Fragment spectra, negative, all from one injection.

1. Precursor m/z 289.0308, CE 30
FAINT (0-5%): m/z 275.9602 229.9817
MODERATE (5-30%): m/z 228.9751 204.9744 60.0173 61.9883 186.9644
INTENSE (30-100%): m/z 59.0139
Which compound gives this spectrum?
Ranked ion formulas (unconfirmed): C9H9N2O9- 0.35. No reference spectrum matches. The spectrum may be mixed. RT 24.0 min.

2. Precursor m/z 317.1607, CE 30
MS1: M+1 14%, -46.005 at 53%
MODERATE (5-30%): m/z 146.9666 236.1171
INTENSE (30-100%): m/z 59.0138 [C2H3O2-] 235.9734
Best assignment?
Best ion formula, uncertain: C15H25O7-. This scan alone may not settle the call. RT 24.0 min.

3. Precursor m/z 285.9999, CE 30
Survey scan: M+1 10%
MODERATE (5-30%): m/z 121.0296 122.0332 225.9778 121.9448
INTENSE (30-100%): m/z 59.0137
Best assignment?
Ranked ion formulas (unconfirmed): C7H10Cl2N3O5- 0.17. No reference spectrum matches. RT 24.0 min.

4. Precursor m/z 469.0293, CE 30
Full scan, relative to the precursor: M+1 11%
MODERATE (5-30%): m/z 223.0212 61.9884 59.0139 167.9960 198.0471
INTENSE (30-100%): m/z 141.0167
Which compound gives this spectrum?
Likely salt cluster ion: C12H18O12Na5-. RT 24.0 min.

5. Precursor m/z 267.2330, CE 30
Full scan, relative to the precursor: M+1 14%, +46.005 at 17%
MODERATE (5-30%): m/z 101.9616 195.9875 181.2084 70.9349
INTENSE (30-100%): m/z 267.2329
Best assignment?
Best ion formula, uncertain: C17H31O2-. This scan alone may not settle the call. RT 24.0 min.

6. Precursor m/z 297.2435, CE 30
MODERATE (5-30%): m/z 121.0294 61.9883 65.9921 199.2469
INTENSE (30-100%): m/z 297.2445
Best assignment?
Best ion formula, uncertain: C18H33O3-. This scan alone may not settle the call. The spectrum may be mixed. RT 24.0 min.

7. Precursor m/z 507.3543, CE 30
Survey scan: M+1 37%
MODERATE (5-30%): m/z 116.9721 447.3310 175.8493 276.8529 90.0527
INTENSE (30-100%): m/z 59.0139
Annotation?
Ranked ion formulas (unconfirmed): C26H51O9- 0.12. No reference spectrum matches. RT 24.0 min.

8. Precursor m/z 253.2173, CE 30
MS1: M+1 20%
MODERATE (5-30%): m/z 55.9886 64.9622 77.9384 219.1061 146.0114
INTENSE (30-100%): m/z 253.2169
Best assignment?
Best ion formula, uncertain: C16H29O2-. This scan alone may not settle the call. RT 24.0 min.

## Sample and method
Source: Caenorhabditis elegans
Instrument: Thermo Orbitrap ID-X Tribrid
Material: whole worms (day 1 adults)
Method: negative mode lipidomics, C18
Time: day 1 adult
Medium: NGM plates with OP50, 51 mM NaCl
Genotype: osm-8(dr170) mutant
Sample: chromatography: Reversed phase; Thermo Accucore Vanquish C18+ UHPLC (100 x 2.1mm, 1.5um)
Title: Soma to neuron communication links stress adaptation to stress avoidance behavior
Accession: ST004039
